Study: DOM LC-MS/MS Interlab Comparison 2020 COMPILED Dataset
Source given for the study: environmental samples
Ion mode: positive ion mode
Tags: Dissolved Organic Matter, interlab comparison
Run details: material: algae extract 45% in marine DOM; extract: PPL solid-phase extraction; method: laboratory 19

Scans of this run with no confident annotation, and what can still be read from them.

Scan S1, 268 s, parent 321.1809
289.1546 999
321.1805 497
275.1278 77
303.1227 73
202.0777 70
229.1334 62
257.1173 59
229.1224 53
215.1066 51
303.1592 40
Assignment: Tentative composition C17H25N2O4+. This spectrum alone may not be enough to confirm it.
Fragment ions: m/z 321.1805 C17H25N2O4+ precursor; m/z 289.1546 C16H21N2O3+ (loss of CH4O); m/z 275.1278 C16H19O4+ (loss of CH6N2); m/z 257.1173 C16H17O3+ (loss of CH8N2O); m/z 229.1334 C14H17N2O+ (loss of C3H8O3); m/z 229.1224 C15H17O2+ (loss of C2H8N2O2); m/z 215.1066 C14H15O2+

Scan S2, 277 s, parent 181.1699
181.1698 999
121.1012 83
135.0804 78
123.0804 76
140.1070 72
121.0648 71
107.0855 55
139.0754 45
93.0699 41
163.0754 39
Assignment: Tentative composition C11H21N2+.

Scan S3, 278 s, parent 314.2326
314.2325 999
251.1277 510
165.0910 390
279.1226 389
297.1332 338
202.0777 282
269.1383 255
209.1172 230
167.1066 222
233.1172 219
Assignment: Tentative composition C17H32NO4+.
